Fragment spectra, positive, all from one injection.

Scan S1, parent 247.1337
229.1588  1000
145.1012  955 = C11H13+ loss of C4H6O3
187.1481  784
119.0856  694 = C9H11+ loss of C6H8O3
131.0856  618 = C10H11+ loss of C5H8O3
105.0700  555 = C8H9+ loss of C7H10O3
201.1638  552
133.1012  550 = C10H13+ loss of C5H6O3
211.1482  528
159.1169  507 = C12H15+ loss of C3H4O3
-> Ion formula C15H19O3+; adduct and structure open. It comes off at 4.7 min.

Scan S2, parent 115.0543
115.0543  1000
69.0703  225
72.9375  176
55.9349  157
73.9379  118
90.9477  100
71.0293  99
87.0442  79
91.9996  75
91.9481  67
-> Likely inorganic or metal-containing ion. This scan alone may not settle the call. It comes off at 4.7 min.

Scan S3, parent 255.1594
195.1380  1000 = C12H19O2+ loss of C2H4O2
109.1012  212 = C8H13+ loss of C6H10O4
151.1479  138 = C11H19+ loss of C3H4O4
149.1328  123 = C11H17+ loss of C3H6O4
139.0755  114 = C8H11O2+ loss of C6H12O2
57.0704  89 = C4H9+ loss of C10H14O4
95.0855  80 = C7H11+ loss of C7H12O4
237.1640  76
167.1428  71 = C11H19O+ loss of C3H4O3
191.1434  69 = C13H19O+ loss of CH2O2 + H2O
-> C14H23O4+; most likely C14H22O4 as [M+H]+. No structure assigned. It comes off at 4.8 min.

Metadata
Source given for the study: environmental samples
MS platform: Q Exactive
Study design: Environmental samples from many habitats (soil, sediment, water, plants, animals) contributed to the Earth Microbiome Project were profiled by untargeted LC-MS/MS. The design is a cross-habitat survey without a single intervention; blanks and QC mixes are included.
Method: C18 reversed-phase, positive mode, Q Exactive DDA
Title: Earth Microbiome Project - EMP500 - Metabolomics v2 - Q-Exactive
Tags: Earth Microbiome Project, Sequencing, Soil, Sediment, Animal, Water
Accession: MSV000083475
